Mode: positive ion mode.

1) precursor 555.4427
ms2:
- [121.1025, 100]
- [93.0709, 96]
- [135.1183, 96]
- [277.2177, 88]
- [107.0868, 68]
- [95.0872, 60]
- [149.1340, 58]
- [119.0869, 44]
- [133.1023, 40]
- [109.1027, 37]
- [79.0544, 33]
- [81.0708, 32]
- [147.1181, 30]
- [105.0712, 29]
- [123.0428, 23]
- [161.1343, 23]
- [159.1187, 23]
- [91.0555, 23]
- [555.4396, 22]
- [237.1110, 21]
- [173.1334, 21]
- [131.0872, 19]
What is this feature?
Candidate ion formulas, none certain: C36H59O4+, score 0.74. Assuming C36H59O4+: main product ions: 277.2177 C18H29O2+, 173.1334 C13H17+, 161.1343 C12H17+, 159.1187 C12H15+, 149.1340 C11H17+, 147.1181 C11H15+, 135.1183 C10H15+, 133.1023 C10H13+, 131.0872 C10H11+, 121.1025 C9H13+, 119.0869 C9H11+, 109.1027 C8H13+, 107.0868 C8H11+, 105.0712 C8H9+, 95.0872 C7H11+, 93.0709 C7H9+, 91.0555 C7H7+, 81.0708 C6H9+, 79.0544 C6H7+. It comes off at 9.6 min.

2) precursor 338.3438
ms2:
- [83.0871, 100, "C6H11+"]
- [97.1028, 70, "C7H13+"]
- [135.1179, 63, "C10H15+"]
- [121.1025, 56, "C9H13+"]
- [149.1333, 52, "C11H17+"]
- [95.0868, 50, "C7H11+"]
- [93.0720, 47]
- [109.1028, 42, "C8H13+"]
- [107.0876, 41]
- [100.0763, 39, "C5H10NO+"]
- [338.3422, 39, "C22H44NO+ precursor"]
- [111.0816, 38, "C7H11O+"]
- [114.0932, 38, "C6H12NO+"]
- [97.0656, 38, "C6H9O+"]
- [163.1488, 33, "C12H19+"]
- [125.0967, 33, "C8H13O+"]
- [69.0707, 30, "C5H9+"]
- [81.0710, 28, "C6H9+"]
- [123.1181, 28, "C9H15+"]
- [303.3076, 28, "C22H39+ (H2O + NH3 lost)"]
- [139.1144, 26]
- [209.0808, 25]
What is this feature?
Ion C22H44NO+, likely [M+H]+ of C22H43NO; structure open. It comes off at 9.6 min.

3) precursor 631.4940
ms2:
- [259.2072, 100, "C18H27O+"]
- [147.1182, 44, "C11H15+"]
- [133.1028, 35, "C10H13+"]
- [631.4935, 35]
- [135.1176, 33, "C10H15+"]
- [351.2554, 32, "C21H35O4+"]
- [121.1025, 28, "C9H13+"]
- [149.1339, 27, "C11H17+"]
- [159.1183, 27, "C12H15+"]
- [337.2751, 27, "C21H37O3+"]
- [119.0868, 26, "C9H11+"]
- [107.0869, 26, "C8H11+"]
- [260.2104, 22]
- [241.1954, 20]
- [145.1025, 20, "C11H13+"]
- [93.0715, 19, "C7H9+"]
- [161.1336, 19, "C12H17+"]
- [329.1608, 18]
- [105.0718, 17]
- [171.1195, 17]
- [95.0863, 16, "C7H11+"]
- [209.0814, 15, "C11H13O4+"]
What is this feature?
Tentative composition C39H67O6+. It comes off at 9.7 min.

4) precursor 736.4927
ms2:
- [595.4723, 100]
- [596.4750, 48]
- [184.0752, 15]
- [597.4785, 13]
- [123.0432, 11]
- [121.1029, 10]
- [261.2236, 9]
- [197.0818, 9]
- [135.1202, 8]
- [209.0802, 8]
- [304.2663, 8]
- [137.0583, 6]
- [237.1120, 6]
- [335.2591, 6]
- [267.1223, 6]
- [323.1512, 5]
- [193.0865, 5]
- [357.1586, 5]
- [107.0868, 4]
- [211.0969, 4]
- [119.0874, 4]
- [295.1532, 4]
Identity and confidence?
Composition C41H71NO8P+; not identified further. It comes off at 9.7 min.

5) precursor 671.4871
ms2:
- [671.4868, 100, "C39H68NaO7+ precursor"]
- [335.2216, 11, "C18H32NaO4+"]
- [391.2485, 5, "C21H36NaO5+"]
- [336.2260, 2]
- [337.2748, 2]
- [392.2516, 2]
- [137.0583, 1, "C6H10NaO2+"]
- [123.0434, 1, "C5H8NaO2+"]
- [209.0808, 1, "C9H14NaO4+"]
- [237.1108, 1, "C11H18NaO4+"]
- [669.4715, 1]
What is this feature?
Tentative composition C39H68NaO7+. It comes off at 9.7 min.

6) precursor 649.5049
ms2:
- [337.2758, 100, "C21H37O3+"]
- [277.2179, 30, "C18H29O2+"]
- [351.2555, 26, "C21H35O4+"]
- [338.2797, 24]
- [259.2070, 18, "C18H27O+"]
- [613.4832, 16]
- [121.1026, 14, "C9H13+"]
- [95.0868, 13, "C7H11+"]
- [631.4944, 13, "C39H67O6+ (H2O lost)"]
- [135.1185, 13, "C10H15+"]
- [133.1027, 10, "C10H13+"]
- [161.1344, 9, "C12H17+"]
- [107.0867, 9, "C8H11+"]
- [173.1332, 9, "C13H17+"]
- [149.1334, 8, "C11H17+"]
- [109.1028, 8, "C8H13+"]
- [147.1185, 8, "C11H15+"]
- [81.0709, 8, "C6H9+"]
- [119.0864, 7, "C9H11+"]
- [278.2216, 7]
- [369.2657, 6, "C21H37O5+"]
- [123.1183, 6, "C9H15+"]
Identity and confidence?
Tentative composition C39H69O7+. It comes off at 9.7 min.

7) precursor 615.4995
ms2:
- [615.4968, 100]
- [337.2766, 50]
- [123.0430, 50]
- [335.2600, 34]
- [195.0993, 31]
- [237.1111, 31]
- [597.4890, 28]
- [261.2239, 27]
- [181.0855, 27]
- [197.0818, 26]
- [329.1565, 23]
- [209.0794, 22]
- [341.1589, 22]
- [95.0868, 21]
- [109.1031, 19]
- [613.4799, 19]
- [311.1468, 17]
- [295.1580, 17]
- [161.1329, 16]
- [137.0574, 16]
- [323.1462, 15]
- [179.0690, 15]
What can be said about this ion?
Mass differences fit H2O to 597.4890. Fragments with one fitting formula: 95.0868 C7H11+. It comes off at 9.8 min.

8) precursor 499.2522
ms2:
- [160.0766, 100]
- [123.0432, 67, "C5H8NaO2+"]
- [237.1125, 66, "C11H18NaO4+"]
- [181.0847, 29, "C8H14NaO3+"]
- [137.0591, 28, "C6H10NaO2+"]
- [251.1282, 27, "C12H20NaO4+"]
- [197.0796, 26, "C8H14NaO4+"]
- [193.0857, 24, "C9H14NaO3+"]
- [223.0955, 24, "C10H16NaO4+"]
- [267.1228, 21, "C12H20NaO5+"]
- [179.0689, 20, "C8H12NaO3+"]
- [165.0548, 20]
- [177.0887, 20]
- [209.0812, 18]
- [253.1085, 17, "C13H17O5+"]
- [195.0990, 16]
- [293.1731, 13, "C15H26NaO4+"]
- [311.1475, 13, "C14H24NaO6+"]
- [139.0760, 13, "C8H11O2+"]
- [161.0810, 13]
- [179.1045, 12]
- [497.2348, 12]
What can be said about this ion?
Tentative composition C23H40NaO10+. This ion alone may not settle the call. It comes off at 9.9 min.

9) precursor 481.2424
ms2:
- [479.2836, 100]
- [123.0421, 64, "C5H8NaO2+"]
- [237.1109, 50, "C11H18NaO4+"]
- [295.1560, 35, "C16H23O5+"]
- [181.0863, 33, "C10H13O3+"]
- [224.1203, 31]
- [179.0694, 27, "C8H12NaO3+"]
- [123.1183, 26, "C9H15+"]
- [195.1008, 26, "C9H16NaO3+"]
- [225.1239, 26]
- [193.0842, 22, "C9H14NaO3+"]
- [251.1258, 19, "C12H20NaO4+"]
- [209.0814, 18]
- [277.1427, 18, "C14H22NaO4+"]
- [137.0597, 17]
- [197.0795, 17, "C8H14NaO4+"]
- [109.1030, 17, "C8H13+"]
- [121.0655, 17, "C8H9O+"]
- [123.0818, 17]
- [421.2127, 16]
- [137.0980, 15, "C9H13O+"]
- [107.0862, 15, "C8H11+"]
What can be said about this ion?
Tentative composition C23H38NaO9+. A better scan would help confirm this. It comes off at 10.0 min.

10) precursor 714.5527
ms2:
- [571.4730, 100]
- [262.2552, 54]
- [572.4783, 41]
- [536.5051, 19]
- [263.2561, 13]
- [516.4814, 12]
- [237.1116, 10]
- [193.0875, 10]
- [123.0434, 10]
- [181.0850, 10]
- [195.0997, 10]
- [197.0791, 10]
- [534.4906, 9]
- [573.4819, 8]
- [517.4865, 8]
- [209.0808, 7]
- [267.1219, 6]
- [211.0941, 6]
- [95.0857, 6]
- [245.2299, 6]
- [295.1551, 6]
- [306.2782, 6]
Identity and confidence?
Composition C40H76NO9+; not identified further. A better scan would help confirm this. It comes off at 10.0 min.

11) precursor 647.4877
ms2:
- [647.4872, 100, "C37H68NaO7+ precursor"]
- [335.2206, 11, "C18H32NaO4+"]
- [391.2492, 7, "C21H36NaO5+"]
- [123.0430, 3, "C5H8NaO2+"]
- [336.2226, 3]
- [237.1110, 3, "C11H18NaO4+"]
- [209.0817, 2, "C11H13O4+"]
- [329.1567, 2]
- [197.0799, 2, "C8H14NaO4+"]
- [341.1596, 2, "C15H26NaO7+"]
- [645.5184, 2]
- [137.0601, 2, "C8H9O2+"]
- [323.1496, 2]
- [181.0841, 2, "C8H14NaO3+"]
- [644.5391, 2]
- [313.2754, 2, "C19H37O3+"]
- [195.1014, 1, "C9H16NaO3+"]
- [255.1210, 1, "C11H20NaO5+"]
- [193.0860, 1, "C9H14NaO3+"]
- [179.0697, 1, "C8H12NaO3+"]
- [311.1472, 1]
- [113.0620, 1]
Annotation?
Tentative composition C37H68NaO7+. It comes off at 10.0 min.

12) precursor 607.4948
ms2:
- [313.2775, 100, "C19H37O3+"]
- [123.0431, 48]
- [259.2083, 46, "C18H27O+"]
- [277.2168, 39, "C18H29O2+"]
- [95.0867, 36, "C7H11+"]
- [133.1029, 31, "C10H13+"]
- [351.2552, 29, "C21H35O4+"]
- [119.0860, 27, "C9H11+"]
- [137.0583, 27]
- [197.0811, 27]
- [135.1180, 26, "C10H15+"]
- [211.0955, 25]
- [161.1351, 25]
- [607.4951, 25, "C37H67O6+ precursor"]
- [307.1544, 24]
- [109.1016, 23, "C8H13+"]
- [589.4835, 23]
- [323.1480, 23]
- [145.1021, 20, "C11H13+"]
- [81.0718, 20]
- [179.0706, 20]
- [314.2793, 19]
What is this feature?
Tentative composition C37H67O6+. It comes off at 10.0 min.

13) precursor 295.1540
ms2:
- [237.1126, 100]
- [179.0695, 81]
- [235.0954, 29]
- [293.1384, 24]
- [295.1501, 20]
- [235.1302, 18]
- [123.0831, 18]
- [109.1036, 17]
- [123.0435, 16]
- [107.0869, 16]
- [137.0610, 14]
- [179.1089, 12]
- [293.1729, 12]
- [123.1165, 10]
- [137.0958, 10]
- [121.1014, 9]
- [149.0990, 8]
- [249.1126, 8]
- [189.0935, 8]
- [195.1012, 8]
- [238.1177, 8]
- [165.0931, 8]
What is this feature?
Tentative composition C16H23O5+. The call may need more than this one scan. It comes off at 10.0 min.

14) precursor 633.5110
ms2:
- [339.2908, 100, "C21H39O3+"]
- [259.2083, 56, "C18H27O+"]
- [277.2189, 52, "C18H29O2+"]
- [351.2562, 49, "C21H35O4+"]
- [135.1186, 48, "C10H15+"]
- [633.5090, 34]
- [121.1026, 31, "C9H13+"]
- [95.0864, 30, "C7H11+"]
- [123.0432, 28]
- [149.1340, 27, "C11H17+"]
- [329.1600, 27]
- [147.1179, 26, "C11H15+"]
- [133.1030, 23, "C10H13+"]
- [107.0865, 21, "C8H11+"]
- [119.0874, 21, "C9H11+"]
- [93.0696, 20, "C7H9+"]
- [123.1188, 19, "C9H15+"]
- [161.1331, 18, "C12H17+"]
- [197.0806, 18]
- [340.2939, 17]
- [209.0799, 16]
- [137.0584, 16]
Identity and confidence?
Tentative composition C39H69O6+. It comes off at 10.0 min.

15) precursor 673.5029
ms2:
- [673.5024, 100, "C39H70NaO7+ precursor"]
- [335.2213, 7, "C18H32NaO4+"]
- [391.2491, 4]
- [123.0430, 3, "C5H8NaO2+"]
- [336.2235, 2]
- [137.0587, 2, "C6H10NaO2+"]
- [209.0791, 2, "C9H14NaO4+"]
- [251.1268, 2, "C12H20NaO4+"]
- [255.1226, 2, "C11H20NaO5+"]
- [211.0962, 2, "C9H16NaO4+"]
- [341.1582, 1]
- [197.0792, 1, "C8H14NaO4+"]
- [671.4884, 1]
- [339.1408, 1]
- [253.1093, 1, "C13H17O5+"]
- [237.1114, 1, "C11H18NaO4+"]
- [195.1018, 1, "C9H16NaO3+"]
- [223.0961, 1, "C10H16NaO4+"]
- [181.0842, 1, "C8H14NaO3+"]
- [193.0849, 1, "C9H14NaO3+"]
- [311.1470, 1]
- [369.1895, 1]
Best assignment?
Tentative composition C39H70NaO7+. It comes off at 10.0 min.

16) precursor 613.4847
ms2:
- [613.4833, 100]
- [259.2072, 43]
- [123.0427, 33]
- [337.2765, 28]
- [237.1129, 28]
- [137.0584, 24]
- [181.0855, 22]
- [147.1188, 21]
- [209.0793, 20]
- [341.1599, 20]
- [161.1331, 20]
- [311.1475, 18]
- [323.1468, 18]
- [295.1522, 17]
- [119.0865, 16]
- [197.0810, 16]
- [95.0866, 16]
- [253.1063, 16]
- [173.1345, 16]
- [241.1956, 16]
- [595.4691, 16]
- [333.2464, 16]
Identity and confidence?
Ion C39H65O5+, likely [M+H]+ of C39H64O5; structure open. It comes off at 10.0 min.

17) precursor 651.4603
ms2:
- [651.4611, 100, "C39H64NaO6+ precursor"]
- [317.2107, 6, "C18H30NaO3+"]
- [339.2918, 5]
- [648.4910, 4]
- [123.0433, 4, "C5H8NaO2+"]
- [373.2373, 3, "C21H34NaO4+"]
- [277.2178, 3]
- [237.1112, 3, "C11H18NaO4+"]
- [193.0847, 3, "C9H14NaO3+"]
- [197.0795, 3, "C8H14NaO4+"]
- [209.0798, 3, "C9H14NaO4+"]
- [137.0589, 3, "C6H10NaO2+"]
- [351.2551, 2]
- [311.1497, 2]
- [295.1544, 2, "C14H24NaO5+"]
- [181.0862, 2, "C8H14NaO3+"]
- [323.1504, 2]
- [329.1617, 2]
- [123.0820, 2]
- [149.1328, 2, "C11H17+"]
- [109.1021, 2, "C8H13+"]
- [318.2176, 2]
What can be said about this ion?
Tentative composition C39H64NaO6+. It comes off at 10.1 min.

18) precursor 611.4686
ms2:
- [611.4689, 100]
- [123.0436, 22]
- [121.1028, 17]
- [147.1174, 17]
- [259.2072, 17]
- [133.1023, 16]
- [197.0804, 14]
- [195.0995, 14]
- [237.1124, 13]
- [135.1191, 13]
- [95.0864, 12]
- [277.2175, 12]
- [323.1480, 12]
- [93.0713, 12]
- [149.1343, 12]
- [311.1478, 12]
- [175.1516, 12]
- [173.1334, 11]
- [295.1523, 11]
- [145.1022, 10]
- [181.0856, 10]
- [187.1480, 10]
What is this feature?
Tentative composition C39H63O5+. A better scan would help confirm this. It comes off at 10.1 min.

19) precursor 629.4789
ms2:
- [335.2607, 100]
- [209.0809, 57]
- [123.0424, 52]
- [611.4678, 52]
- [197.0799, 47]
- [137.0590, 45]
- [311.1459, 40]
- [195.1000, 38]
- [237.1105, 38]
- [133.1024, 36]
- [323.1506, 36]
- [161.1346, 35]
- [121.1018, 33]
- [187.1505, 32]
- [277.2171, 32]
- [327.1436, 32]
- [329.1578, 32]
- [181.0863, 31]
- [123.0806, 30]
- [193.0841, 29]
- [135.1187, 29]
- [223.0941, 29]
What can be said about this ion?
Fragments with one fitting formula: 161.1346 C12H17+, 135.1187 C10H15+, 133.1024 C10H13+, 121.1018 C9H13+. Candidate ion formulas, none certain: C37H66NaO6+, score 0.11. It comes off at 10.1 min.

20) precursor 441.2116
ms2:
- [123.0429, 100, "C5H8NaO2+"]
- [209.0797, 49, "C9H14NaO4+"]
- [237.1100, 47]
- [137.0582, 34, "C6H10NaO2+"]
- [181.0842, 32, "C8H14NaO3+"]
- [193.0835, 30]
- [223.0949, 30, "C10H16NaO4+"]
- [197.0801, 28, "C8H14NaO4+"]
- [179.0688, 28, "C8H12NaO3+"]
- [121.0639, 26, "C6H10NaO+"]
- [295.1535, 24, "C14H24NaO5+"]
- [179.1059, 24, "C9H16NaO2+"]
- [195.1017, 23, "C9H16NaO3+"]
- [123.0823, 22]
- [109.1018, 21, "C8H13+"]
- [251.1272, 20, "C12H20NaO4+"]
- [283.1178, 20, "C12H20NaO6+"]
- [439.2292, 19]
- [311.1472, 19, "C14H24NaO6+"]
- [267.1222, 19, "C12H20NaO5+"]
- [235.1303, 19]
- [183.0641, 18, "C7H12NaO4+"]
Best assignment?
Ion C20H34NaO9+, likely [M+Na]+ of C20H34O9; structure open. It comes off at 10.2 min.

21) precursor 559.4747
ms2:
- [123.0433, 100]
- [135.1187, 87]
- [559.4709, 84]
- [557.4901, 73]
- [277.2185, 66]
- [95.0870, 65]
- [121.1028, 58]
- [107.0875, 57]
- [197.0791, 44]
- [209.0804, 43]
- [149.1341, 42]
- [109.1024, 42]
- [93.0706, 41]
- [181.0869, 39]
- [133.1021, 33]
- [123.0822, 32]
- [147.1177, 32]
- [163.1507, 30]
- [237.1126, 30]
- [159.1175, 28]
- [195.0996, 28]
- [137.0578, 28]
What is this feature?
Fragments with one fitting formula: 159.1175 C12H15+, 149.1341 C11H17+, 147.1177 C11H15+, 135.1187 C10H15+, 133.1021 C10H13+, 121.1028 C9H13+, 109.1024 C8H13+, 95.0870 C7H11+, 93.0706 C7H9+. It comes off at 10.2 min.

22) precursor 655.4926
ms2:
- [655.4925, 100, "C39H68NaO6+ precursor"]
- [123.0431, 18, "C5H8NaO2+"]
- [197.0807, 14, "C8H14NaO4+"]
- [209.0799, 13, "C9H14NaO4+"]
- [237.1107, 12, "C11H18NaO4+"]
- [653.4774, 12]
- [323.1487, 11, "C15H24NaO6+"]
- [311.1491, 11, "C14H24NaO6+"]
- [181.0848, 10, "C8H14NaO3+"]
- [295.1538, 10, "C14H24NaO5+"]
- [193.0845, 8, "C9H14NaO3+"]
- [211.0973, 8, "C11H15O4+"]
- [137.0576, 7, "C6H10NaO2+"]
- [253.1076, 7]
- [341.1562, 7]
- [351.1819, 6]
- [251.1277, 6, "C12H20NaO4+"]
- [179.0708, 6, "C10H11O3+"]
- [385.1802, 5]
- [195.0997, 5, "C9H16NaO3+"]
- [267.1219, 5, "C12H20NaO5+"]
- [353.1932, 5]
Which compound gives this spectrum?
Tentative composition C39H68NaO6+. A better scan would help confirm this. It comes off at 10.3 min.

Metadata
Source given for the study: food metagenome
Acquired on: maXis
Preparation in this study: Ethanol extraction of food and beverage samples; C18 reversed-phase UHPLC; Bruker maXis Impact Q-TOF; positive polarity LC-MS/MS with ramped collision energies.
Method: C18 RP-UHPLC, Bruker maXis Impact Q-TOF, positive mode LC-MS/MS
Extract: ethanol
Material: food and beverage
Title: Global Foodomics dataset 3500
Tags: food
Repository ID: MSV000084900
